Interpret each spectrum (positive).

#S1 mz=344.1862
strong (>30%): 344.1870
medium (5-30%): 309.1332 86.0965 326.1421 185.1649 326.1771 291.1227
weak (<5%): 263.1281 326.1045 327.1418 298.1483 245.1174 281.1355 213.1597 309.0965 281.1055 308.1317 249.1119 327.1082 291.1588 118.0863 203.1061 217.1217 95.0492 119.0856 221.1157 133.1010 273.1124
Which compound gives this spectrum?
Fragments with one fitting formula: 133.1010 C10H13+, 119.0856 C9H11+, 118.0863 C5H12NO2+, 95.0492 C6H7O+, 86.0965 C5H12N+. Often a marker: 86.0965 (leucine or isoleucine immonium); isomers are possible. RT = 4.5 min

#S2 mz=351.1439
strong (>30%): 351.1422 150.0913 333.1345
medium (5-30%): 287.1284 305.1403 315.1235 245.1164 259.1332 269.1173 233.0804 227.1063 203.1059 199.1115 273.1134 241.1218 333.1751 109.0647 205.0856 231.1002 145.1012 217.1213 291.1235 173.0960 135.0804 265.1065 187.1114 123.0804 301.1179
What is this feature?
Main product ions: 315.1235 C18H19O5+, 287.1284 C17H19O4+. Ion formula probably C18H23O7+. Estimated probability 0.88. RT = 4.6 min

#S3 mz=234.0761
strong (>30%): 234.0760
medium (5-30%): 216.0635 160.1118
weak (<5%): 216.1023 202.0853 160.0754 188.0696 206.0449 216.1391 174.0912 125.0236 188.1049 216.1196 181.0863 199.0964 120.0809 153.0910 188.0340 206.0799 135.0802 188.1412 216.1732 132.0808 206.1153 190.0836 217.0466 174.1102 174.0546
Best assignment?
Ion formula probably C12H12NO4+. The call may need more than this one scan. RT = 3.9 min

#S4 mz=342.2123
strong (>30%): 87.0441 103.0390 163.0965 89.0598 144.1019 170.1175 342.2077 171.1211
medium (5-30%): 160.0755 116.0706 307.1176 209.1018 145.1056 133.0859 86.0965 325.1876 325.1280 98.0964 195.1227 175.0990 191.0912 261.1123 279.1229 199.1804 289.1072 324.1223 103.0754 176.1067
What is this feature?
Assigned ions: 163.0965 C7H15O4+, 103.0390 C4H7O3+, 87.0441 C4H7O2+. Ion formula probably C14H32NO8+. Estimated probability 0.82. RT = 4.1 min.
Ranked candidates for C14H28O8 [M+NH4]+: formylmethyl hexaethylene glycol, O=CCOCCOCCOCCOCCOCCOCCO 0.10 | other 0.90

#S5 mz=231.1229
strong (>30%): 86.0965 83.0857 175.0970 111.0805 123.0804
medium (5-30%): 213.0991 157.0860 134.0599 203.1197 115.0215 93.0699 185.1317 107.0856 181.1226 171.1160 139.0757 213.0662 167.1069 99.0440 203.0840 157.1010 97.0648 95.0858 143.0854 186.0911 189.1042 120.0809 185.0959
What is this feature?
Fragments with one fitting formula: 157.0860 C8H13O3+, 123.0804 C8H11O+, 111.0805 C7H11O+, 86.0965 C5H12N+, 83.0857 C6H11+. Often a marker: 86.0965 (leucine or isoleucine immonium); isomers are possible. RT = 4.2 min

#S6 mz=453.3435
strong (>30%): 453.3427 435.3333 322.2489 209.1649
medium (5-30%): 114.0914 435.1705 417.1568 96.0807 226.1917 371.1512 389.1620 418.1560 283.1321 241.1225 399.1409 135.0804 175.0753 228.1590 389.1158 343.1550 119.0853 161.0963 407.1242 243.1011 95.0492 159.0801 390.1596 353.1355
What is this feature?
Composition C24H45N4O4+; not identified further. Likely class: Lactams. A better scan would help confirm this. Estimated probability 0.97. RT = 4.4 min

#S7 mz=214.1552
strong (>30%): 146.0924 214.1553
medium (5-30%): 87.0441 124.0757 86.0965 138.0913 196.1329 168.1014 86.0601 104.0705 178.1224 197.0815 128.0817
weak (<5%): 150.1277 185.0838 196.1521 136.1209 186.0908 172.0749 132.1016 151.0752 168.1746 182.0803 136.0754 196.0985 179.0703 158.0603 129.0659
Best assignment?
Fragments: 146.0924 C5H12N3O2+, 124.0757 C7H10NO+, 87.0441 C4H7O2+. Likely formula C10H19N3O2 ([M+H]+, ion C10H20N3O2+). Estimated probability 0.89. RT = 3.9 min.
Ranked candidates for C10H19N3O2 [M+H]+: CC(C)=CCNC(N)=NCCCC(=O)O 0.21 | N-(3-carboxypropyl)-N-(3-methyl-2-butenyl) guanidine, CC(C)=CCN(CCCC(=O)O)C(=N)N 0.10 | CC(C)=CCOC(=O)CCCN=C(N)N (in silico) 0.06 | other 0.63

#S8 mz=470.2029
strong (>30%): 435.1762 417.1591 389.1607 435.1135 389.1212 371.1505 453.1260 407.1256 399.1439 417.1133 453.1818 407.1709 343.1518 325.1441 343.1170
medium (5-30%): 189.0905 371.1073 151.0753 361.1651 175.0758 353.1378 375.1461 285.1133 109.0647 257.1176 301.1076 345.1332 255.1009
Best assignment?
Peaks explained: 407.1709 C21H27O8+, 399.1439 C22H23O7+, 325.1441 C20H21O4+. Likely formula C22H28O10 ([M+NH4]+, ion C22H32NO10+). RT = 4.4 min

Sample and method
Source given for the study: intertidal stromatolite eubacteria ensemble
Acquired on: Q Exactive
Preparation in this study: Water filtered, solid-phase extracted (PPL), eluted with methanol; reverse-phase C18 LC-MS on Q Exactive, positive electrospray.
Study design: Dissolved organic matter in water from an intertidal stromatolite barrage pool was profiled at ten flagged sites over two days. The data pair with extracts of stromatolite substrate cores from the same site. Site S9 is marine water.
This injection: site: S2; setting: stromatolite barrage pool; method: C18 reverse phase, positive ESI, Q Exactive; material: pool water (dissolved organic matter); extract: methanol (100%)
Dataset: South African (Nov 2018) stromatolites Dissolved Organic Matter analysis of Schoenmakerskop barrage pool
